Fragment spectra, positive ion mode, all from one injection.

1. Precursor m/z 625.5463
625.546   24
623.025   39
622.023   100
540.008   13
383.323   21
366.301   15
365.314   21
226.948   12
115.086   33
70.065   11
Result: Main product ions: 366.301 C22H40NO3+, 365.314 C22H41N2O2+, 115.086 C5H11N2O+, 70.065 C4H8N+. The ion is C37H73N2O5+. Much of the strong signal is not assigned to this ion. Observed at 10.6 min.

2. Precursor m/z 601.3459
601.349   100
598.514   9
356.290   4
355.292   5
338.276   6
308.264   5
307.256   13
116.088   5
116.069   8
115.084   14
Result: By mass alone: 116.069 C5H10NO2+. Observed at 8.1 min.

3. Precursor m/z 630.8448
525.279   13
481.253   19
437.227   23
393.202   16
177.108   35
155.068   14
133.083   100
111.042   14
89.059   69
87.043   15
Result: By mass alone: 89.059 C4H9O2+, 87.043 C4H7O2+. Observed at 4.5 min.

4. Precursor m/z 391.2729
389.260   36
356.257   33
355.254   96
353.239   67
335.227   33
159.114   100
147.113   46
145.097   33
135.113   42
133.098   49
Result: By mass alone: 147.113 C6H15N2O2+, 145.097 C6H13N2O2+. Observed at 5.6 min.

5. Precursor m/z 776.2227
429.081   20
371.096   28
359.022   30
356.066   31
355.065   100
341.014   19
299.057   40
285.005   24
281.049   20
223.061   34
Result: Likely siloxane background ion. Estimated probability 0.95. Observed at 9.9 min.

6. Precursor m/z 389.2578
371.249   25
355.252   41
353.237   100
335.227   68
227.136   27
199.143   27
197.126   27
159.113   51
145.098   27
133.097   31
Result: Neutral losses: H2O to 371.249, 2 H2O to 353.237, 3 H2O to 335.227. Observed at 5.4 min.

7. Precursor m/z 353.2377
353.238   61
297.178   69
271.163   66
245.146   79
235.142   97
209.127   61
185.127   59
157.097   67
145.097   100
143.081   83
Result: By mass alone: 145.097 C6H13N2O2+. Candidate ion formulas, none certain: C14H33N4O6+ (score 0.21, explains 85%). Observed at 5.4 min.

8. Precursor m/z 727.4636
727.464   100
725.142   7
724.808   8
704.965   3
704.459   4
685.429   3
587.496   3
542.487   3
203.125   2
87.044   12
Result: By mass alone: 87.044 C4H7O2+. Observed at 9.6 min.

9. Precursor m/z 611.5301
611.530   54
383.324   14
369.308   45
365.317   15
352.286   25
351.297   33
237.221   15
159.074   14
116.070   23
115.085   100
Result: By mass alone: 116.070 C5H10NO2+. Observed at 9.3 min.

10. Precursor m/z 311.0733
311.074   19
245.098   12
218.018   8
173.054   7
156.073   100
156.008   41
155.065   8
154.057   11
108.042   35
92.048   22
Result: Unassigned. Observed at 4.5 min.

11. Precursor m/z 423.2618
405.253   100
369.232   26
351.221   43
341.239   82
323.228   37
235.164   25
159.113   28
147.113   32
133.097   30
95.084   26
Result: Neutral losses: H2O to 405.253, 3 H2O to 369.232. By mass alone: 147.113 C6H15N2O2+, 133.097 C5H13N2O2+. Observed at 5.6 min.

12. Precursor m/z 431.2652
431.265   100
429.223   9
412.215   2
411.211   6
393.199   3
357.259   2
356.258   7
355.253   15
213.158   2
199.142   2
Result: Not annotated. Observed at 5.7 min.

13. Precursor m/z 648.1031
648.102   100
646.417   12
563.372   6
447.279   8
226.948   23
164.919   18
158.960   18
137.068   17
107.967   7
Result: Likely inorganic or metal-containing ion. A better scan would help confirm this. Estimated probability 0.78. Observed at 11.1 min.

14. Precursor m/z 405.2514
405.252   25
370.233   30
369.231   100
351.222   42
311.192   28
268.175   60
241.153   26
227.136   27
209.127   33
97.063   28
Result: Neutral losses: 2 H2O to 369.231. Observed at 5.2 min.

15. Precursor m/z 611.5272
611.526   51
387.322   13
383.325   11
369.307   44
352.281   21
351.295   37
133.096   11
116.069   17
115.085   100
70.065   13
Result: By mass alone: 133.096 C5H13N2O2+, 70.065 C4H8N+. Observed at 8.8 min.

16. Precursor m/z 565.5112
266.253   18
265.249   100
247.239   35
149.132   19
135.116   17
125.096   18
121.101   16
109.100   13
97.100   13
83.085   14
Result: By mass alone: 149.132 C11H17+, 121.101 C9H13+, 83.085 C6H11+. Observed at 9.4 min.

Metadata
Organism or sample type: Mus musculus
MS platform: maXis
Preparation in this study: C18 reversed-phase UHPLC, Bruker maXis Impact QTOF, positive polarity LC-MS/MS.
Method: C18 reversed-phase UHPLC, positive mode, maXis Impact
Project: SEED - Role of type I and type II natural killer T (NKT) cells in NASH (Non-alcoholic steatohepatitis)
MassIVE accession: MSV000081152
